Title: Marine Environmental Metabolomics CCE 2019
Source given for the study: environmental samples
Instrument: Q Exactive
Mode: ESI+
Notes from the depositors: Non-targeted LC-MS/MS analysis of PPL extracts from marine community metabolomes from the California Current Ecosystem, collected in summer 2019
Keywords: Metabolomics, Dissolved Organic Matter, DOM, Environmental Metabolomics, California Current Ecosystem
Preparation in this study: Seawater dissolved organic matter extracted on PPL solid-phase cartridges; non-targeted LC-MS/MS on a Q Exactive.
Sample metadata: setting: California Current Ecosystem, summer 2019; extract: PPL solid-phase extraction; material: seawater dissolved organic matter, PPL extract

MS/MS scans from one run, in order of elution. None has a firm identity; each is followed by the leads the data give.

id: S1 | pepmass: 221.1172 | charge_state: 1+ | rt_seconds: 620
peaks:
221.1170|77.7 precursor
203.1066|21.4 C13H15O2+ (loss of H2O)
193.1222|4.3 C12H17O2+ (loss of CO)
179.1065|69.6 C11H15O2+ (loss of C2H2O)
175.1117|23.1 C12H15O+ (loss of CH2O2)
165.0545|90.8 C9H9O3+ (loss of C4H8)
161.0960|100.0 C11H13O+ (loss of C2H4O2)
137.0597|15.4 C8H9O2+ (loss of C5H8O)
133.1012|4.6
105.0702|2.8
Result: Ion C13H17O3+, likely [M+H]+ of C13H16O3; structure open. Confidence 0.82.
Ranked candidates for C13H16O3 [M+H]+: CC(=O)C=CC12OC1(C)C=CC(=O)C2(C)C 0.29 | 7-tert-butyl-1-oxaspiro[4.5]deca-6,9-diene-2,8-dione, CC(C)(C)C1=CC2(C=CC1=O)CCC(=O)O2 0.05 | not listed 0.66

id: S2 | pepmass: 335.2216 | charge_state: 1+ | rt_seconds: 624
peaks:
335.2209|11.9 precursor
317.2111|22.3
289.2169|5.9 C19H29O2+ (loss of CH2O2)
261.1850|100.0 C17H25O2+ (loss of C3H6O2)
253.1225|8.1
175.1120|5.8 C12H15O+
165.0911|16.4 C10H13O2+
163.0753|27.2 C10H11O2+
135.1171|10.4 C10H15+
135.0805|7.0 C9H11O+
121.1015|6.2
119.0857|6.6 C9H11+
109.1016|7.3 C8H13+
109.0653|9.2 C7H9O+
107.0860|8.7 C8H11+
95.0860|10.4 C7H11+
93.0703|7.7 C7H9+
81.0705|8.7 C6H9+
Result: Ion C20H31O4+, likely [M+H]+ of C20H30O4; structure open. Confidence 0.85.

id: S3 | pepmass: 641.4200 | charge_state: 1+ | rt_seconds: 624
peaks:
641.4211|71.3 precursor
549.3577|66.2
221.1545|63.4 C14H21O2+
215.1431|33.2 C15H19O+
203.1433|38.1 C14H19O+
183.1170|29.0 C14H15+
171.1169|31.5 C13H15+
165.0911|48.7 C10H13O2+
159.1168|33.8 C12H15+
157.1013|45.8 C12H13+
149.0962|100.0 C10H13O+
145.1012|35.6
143.0856|30.9 C11H11+
133.1013|28.8
121.1015|45.7
119.0858|43.2 C9H11+
107.0860|35.0 C8H11+
105.0703|31.5 C8H9+
Result: Ion formula C42H57O5+; adduct and structure open. Likely class: Prenol lipids. Confidence 0.95.
Ranked candidates for C42H58O6 [M+H-H2O]+: Fucoxanthin, CC(=O)OC1CC(C)(C)C(=C=CC(C)=CC=CC(C)=CC=CC=C(C)C=CC=C(C)C(=O)CC23OC2(C)CC(O)CC3(C)C)C(C)(O)C1 0.23 | not listed 0.77

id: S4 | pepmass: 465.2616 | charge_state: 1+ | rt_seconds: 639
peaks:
465.2576|11.0 precursor
447.2454|15.9
337.0222|18.6
311.2578|100.0
155.0104|47.9 C3H8O5P+
135.1168|11.8 C10H15+
133.0649|22.7 C9H9O+
121.1013|16.4
109.1017|14.3 C8H13+
107.0860|11.6 C8H11+
105.0704|10.2 C8H9+
98.9847|25.0 H4O4P+
97.1018|16.6 C7H13+
95.0858|15.2 C7H11+
93.0705|9.9 C7H9+
91.0549|11.9 C7H7+
83.0862|15.9 C6H11+
81.0707|11.6 C6H9+
Result: Best ion formula, uncertain: C22H42O8P+. A better scan would help confirm this. Confidence 0.78.

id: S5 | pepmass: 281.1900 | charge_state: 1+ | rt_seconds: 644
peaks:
281.1905|100.0 precursor
263.1794|21.8
250.1356|22.9
249.1275|95.9
225.1275|38.9 C16H17O+ (loss of C4H8)
222.1041|26.6
221.1326|21.6 C17H17+ (loss of C3H8O)
207.1173|19.0 C16H15+ (loss of C4H10O)
197.1328|25.0 C15H17+ (loss of C5H8O)
171.1169|40.4 C13H15+
161.0963|21.9 C11H13O+
157.1013|21.7 C12H13+
156.0936|19.3 C12H12+•
143.0857|29.9 C11H11+
133.1014|35.8
121.1015|37.6
119.0857|31.9 C9H11+
105.0704|23.8 C8H9+
Result: Ion formula C20H25O+; adduct and structure open. Confidence 1.00.

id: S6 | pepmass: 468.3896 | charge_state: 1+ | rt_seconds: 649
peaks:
433.2947|69.5
283.1752|12.0 C12H27O7+
175.1483|9.4 C13H19+
143.0704|100.0 C7H11O3+
135.1172|13.0 C10H15+
133.1012|9.5
133.0861|21.2
125.0601|13.1 C7H9O2+
121.1014|9.2
119.0858|8.6 C9H11+
109.1015|8.3 C8H13+
107.0859|10.1 C8H11+
97.0655|9.9 C6H9O+
95.0861|11.1 C7H11+
89.0602|37.8
85.1018|18.8 C6H13+
83.0499|16.1 C5H7O+
81.0706|13.5 C6H9+
Result: [M+NH4]+ of C24H50O7; a weak lead is Hexaethylene glycol monododecyl ether, CCCCCCCCCCCCOCCOCCOCCOCCOCCOCCO or something close to it. Confidence 0.51.
Ranked candidates for C24H50O7 [M+NH4]+: Hexaethylene glycol monododecyl ether, CCCCCCCCCCCCOCCOCCOCCOCCOCCOCCO 0.22 | not listed 0.78

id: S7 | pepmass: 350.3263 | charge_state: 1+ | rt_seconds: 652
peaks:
333.3001|21.4
151.0966|100.0 C6H15O4+
133.0861|25.7
107.0705|4.2 C4H11O3+
99.1173|2.2
93.0703|2.1
89.0603|75.1
85.1018|38.5 C6H13+
Result: [M+NH4]+ of C19H40O4; a weak lead is 2-[2-(2-tridecoxyethoxy)ethoxy]ethanol, CCCCCCCCCCCCCOCCOCCOCCO or something close to it. Confidence 0.57.
Ranked candidates for C19H40O4 [M+NH4]+: 2-[2-(2-tridecoxyethoxy)ethoxy]ethanol, CCCCCCCCCCCCCOCCOCCOCCO 0.57 | not listed 0.43

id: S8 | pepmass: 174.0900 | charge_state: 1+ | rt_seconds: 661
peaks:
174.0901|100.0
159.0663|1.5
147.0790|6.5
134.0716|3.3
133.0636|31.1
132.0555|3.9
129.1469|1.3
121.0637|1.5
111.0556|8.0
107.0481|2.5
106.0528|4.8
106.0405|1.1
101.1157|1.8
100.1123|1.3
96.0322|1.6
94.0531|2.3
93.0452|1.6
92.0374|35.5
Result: Precursor loses HCN to 147.0790. By mass alone: 134.0716 C7H8N3+.

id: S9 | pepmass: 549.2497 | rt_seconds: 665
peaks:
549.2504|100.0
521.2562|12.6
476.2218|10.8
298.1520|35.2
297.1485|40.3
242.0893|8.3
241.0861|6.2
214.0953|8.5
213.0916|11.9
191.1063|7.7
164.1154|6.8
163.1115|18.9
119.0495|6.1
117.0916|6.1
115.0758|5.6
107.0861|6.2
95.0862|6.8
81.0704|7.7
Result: Precursor loses CO to 521.2562. By mass alone: 117.0916 C6H13O2+, 115.0758 C6H11O2+, 107.0861 C8H11+, 95.0862 C7H11+, 81.0704 C6H9+.

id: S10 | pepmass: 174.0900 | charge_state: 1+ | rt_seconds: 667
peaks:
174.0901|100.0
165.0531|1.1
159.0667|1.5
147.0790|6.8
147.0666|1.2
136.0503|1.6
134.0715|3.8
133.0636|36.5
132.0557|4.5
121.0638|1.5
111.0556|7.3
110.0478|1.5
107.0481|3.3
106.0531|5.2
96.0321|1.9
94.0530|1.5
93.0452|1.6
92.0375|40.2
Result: Precursor loses HCN to 147.0790. By mass alone: 134.0715 C7H8N3+, 132.0557 C7H6N3+.

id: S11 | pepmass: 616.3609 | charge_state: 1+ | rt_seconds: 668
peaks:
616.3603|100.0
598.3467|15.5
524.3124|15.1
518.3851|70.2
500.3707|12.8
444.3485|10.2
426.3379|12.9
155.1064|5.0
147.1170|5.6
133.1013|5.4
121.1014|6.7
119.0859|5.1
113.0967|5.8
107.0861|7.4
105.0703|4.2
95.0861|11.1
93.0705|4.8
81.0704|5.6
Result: Precursor loses H3PO4 to 518.3851. Formula candidates: C31H55NO9P+ (score 0.87, explains 80%). The first would be C31H54NO9P as [M+H]+. Assuming C31H55NO9P+: assigned ions: 518.3851 C31H52NO5+, 444.3485 C28H46NO3+, 426.3379 C28H44NO2+, 155.1064 C9H15O2+, 147.1170 C11H15+, 119.0859 C9H11+, 113.0967 C7H13O+, 107.0861 C8H11+, 105.0703 C8H9+, 95.0861 C7H11+, 93.0705 C7H9+, 81.0704 C6H9+.

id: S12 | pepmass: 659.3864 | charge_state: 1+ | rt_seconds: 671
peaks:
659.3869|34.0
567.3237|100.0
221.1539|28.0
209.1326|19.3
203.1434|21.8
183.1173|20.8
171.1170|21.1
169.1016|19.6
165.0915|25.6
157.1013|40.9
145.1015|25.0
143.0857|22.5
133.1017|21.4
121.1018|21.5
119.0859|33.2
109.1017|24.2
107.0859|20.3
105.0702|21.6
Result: By mass alone: 171.1170 C13H15+, 169.1016 C13H13+, 157.1013 C12H13+, 143.0857 C11H11+, 119.0859 C9H11+, 109.1017 C8H13+, 107.0859 C8H11+, 105.0702 C8H9+.

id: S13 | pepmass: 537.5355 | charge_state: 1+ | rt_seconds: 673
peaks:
537.5357|4.3 precursor
299.3058|15.8
282.2792|100.0 C18H36NO+
281.2952|26.5 C18H37N2+
Result: Likely N-[2-(hexadecanoylamino)ethyl]hexadecanamide, CCCCCCCCCCCCCCCC(=O)NCCNC(=O)CCCCCCCCCCCCCCC or a close isomer (C34H68N2O2, [M+H]+). Likely class: Fatty Acyls. Confidence 0.73.
Ranked candidates for C34H68N2O2 [M+H]+: N-[2-(hexadecanoylamino)ethyl]hexadecanamide, CCCCCCCCCCCCCCCC(=O)NCCNC(=O)CCCCCCCCCCCCCCC 0.73 | 2-hexyl-N-[2-(2-hexyldecanoylamino)ethyl]decanamide, CCCCCCCCC(CCCCCC)C(=O)NCCNC(=O)C(CCCCCC)CCCCCCCC 0.04 | not listed 0.23

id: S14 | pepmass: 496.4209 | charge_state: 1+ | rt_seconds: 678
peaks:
479.3964|14.1 C26H55O7+ (loss of NH3)
441.5288|6.7
300.2877|5.7
283.1760|14.9 C12H27O7+
254.2478|14.3
187.1494|6.6 C14H19+
177.1125|14.7
173.1341|6.1 C13H17+
162.1183|6.2
133.0861|56.3
121.1018|11.4
119.0863|5.5 C9H11+
109.1013|9.1 C8H13+
99.1177|6.5 C7H15+
89.0603|100.0
85.1020|23.4 C6H13+
83.0862|5.5 C6H11+
81.0706|7.4 C6H9+
Result: Ion C26H58NO7+, likely [M+NH4]+ of C26H54O7; structure open. A better scan would help confirm this. Confidence 0.85.
Ranked candidates for C26H54O7 [M+NH4]+: 3,6,9,12,15,18-Hexaoxadotriacontan-1-ol, CCCCCCCCCCCCCCOCCOCCOCCOCCOCCOCCO 0.28 | CCCCCCCCCCCCC(C)OCCOCCOCCOCCOCCOCCO (in silico) 0.05 | not listed 0.67

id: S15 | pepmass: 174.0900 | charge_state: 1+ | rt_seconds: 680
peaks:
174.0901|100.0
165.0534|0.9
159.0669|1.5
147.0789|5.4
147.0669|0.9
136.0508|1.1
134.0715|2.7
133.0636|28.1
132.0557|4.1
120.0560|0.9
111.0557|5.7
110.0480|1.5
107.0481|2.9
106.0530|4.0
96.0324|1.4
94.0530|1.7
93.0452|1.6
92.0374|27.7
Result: Precursor loses HCN to 147.0789. By mass alone: 159.0669 C8H7N4+, 134.0715 C7H8N3+, 132.0557 C7H6N3+.
